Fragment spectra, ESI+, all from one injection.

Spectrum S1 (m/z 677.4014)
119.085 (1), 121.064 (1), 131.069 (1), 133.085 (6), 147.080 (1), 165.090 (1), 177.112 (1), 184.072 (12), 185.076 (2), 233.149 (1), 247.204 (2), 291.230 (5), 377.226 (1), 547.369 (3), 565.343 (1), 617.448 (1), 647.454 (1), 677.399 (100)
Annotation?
By mass alone: 133.085 C6H13O3+, 131.069 C6H11O3+, 121.064 C8H9O+, 119.085 C9H11+. tR 1150 s.

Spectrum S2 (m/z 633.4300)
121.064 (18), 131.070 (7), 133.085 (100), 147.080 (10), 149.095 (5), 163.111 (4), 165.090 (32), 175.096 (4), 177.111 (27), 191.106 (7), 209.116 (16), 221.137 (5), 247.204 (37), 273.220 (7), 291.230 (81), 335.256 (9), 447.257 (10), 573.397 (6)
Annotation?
Tentative composition C32H61N2O10+. tR 1253 s.
Chance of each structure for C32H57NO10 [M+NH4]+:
- CCCCCCCCCc1ccc(OCCOCCOCCOCCOCCOCCOCCOCCOC(N)=O)cc1 (in silico) (0.18)
- none of these (0.82)
Annotated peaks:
- 121.064 = C8H9O+
- 131.070 = C6H11O3+
- 133.085 = C6H13O3+
- 147.080 = C10H11O+
- 149.095 = C10H13O+
- 165.090 = C10H13O2+
- 175.096 = C8H15O4+
- 177.111 = C8H17O4+
- 191.106 = C12H15O2+
- 209.116 = C12H17O3+
- 221.137 = C10H21O5+
- 247.204 = C17H27O+
- 273.220 = C19H29O+
- 291.230 = C19H31O2+
- 335.256 = C21H35O3+
- 447.257 = C22H39O9+
- 573.397 = C31H57O9+

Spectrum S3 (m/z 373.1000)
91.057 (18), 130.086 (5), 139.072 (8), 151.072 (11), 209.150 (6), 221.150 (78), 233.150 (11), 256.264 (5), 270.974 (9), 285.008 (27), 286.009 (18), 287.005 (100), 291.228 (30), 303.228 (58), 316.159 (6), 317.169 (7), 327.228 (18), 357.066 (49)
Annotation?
By mass alone: 130.086 C6H12NO2+. tR 1281 s.

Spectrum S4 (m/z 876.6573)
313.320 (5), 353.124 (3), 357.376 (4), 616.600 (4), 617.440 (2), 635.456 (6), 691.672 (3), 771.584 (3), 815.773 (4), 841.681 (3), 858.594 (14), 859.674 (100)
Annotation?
Tentative composition C44H94NO15+. This scan alone may not settle the call. Some main peaks are unassigned, so the spectrum may be mixed. tR 1317 s.

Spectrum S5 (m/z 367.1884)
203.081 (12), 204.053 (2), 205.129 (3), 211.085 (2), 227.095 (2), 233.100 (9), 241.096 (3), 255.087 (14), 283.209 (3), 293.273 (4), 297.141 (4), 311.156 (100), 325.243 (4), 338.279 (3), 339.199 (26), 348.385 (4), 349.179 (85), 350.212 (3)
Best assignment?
The ion is C23H27O4+. This scan alone may not settle the call. Some main peaks are unassigned, so the spectrum may be mixed. tR 1894 s.

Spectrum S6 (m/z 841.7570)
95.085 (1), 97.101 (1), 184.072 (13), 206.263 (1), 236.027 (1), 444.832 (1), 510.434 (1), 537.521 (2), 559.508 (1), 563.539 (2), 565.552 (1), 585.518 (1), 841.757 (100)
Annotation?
By mass alone: 97.101 C7H13+, 95.085 C7H11+. tR 4293 s.

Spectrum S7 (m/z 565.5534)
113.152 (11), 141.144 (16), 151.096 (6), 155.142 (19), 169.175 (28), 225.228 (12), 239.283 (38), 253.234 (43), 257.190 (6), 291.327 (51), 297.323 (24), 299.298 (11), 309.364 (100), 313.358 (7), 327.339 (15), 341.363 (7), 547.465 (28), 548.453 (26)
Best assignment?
By mass alone: 155.142 C10H19O+, 151.096 C6H15O4+. tR 4519 s.

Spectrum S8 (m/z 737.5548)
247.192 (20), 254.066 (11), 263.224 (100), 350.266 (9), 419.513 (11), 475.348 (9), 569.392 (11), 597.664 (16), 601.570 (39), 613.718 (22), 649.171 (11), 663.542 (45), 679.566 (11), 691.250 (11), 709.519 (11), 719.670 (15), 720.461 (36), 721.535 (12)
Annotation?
Tentative formulas, best first: C42H78N2O6P+ (55% of fragment height). tR 5277 s.

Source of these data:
Species: Homo sapiens
Mass spectrometer: LTQ Orbitrap Velos
Study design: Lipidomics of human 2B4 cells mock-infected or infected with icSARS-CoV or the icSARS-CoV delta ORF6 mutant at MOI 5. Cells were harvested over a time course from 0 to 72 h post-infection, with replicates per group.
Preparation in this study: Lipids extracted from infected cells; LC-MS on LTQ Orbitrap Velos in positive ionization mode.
Sample metadata: time: 24 h post-infection; material: cells; strain: 2B4; method: lipidomics, positive ionization, LTQ Orbitrap Velos; dose: MOI 5; treatment: icSARS-CoV infection
Dataset: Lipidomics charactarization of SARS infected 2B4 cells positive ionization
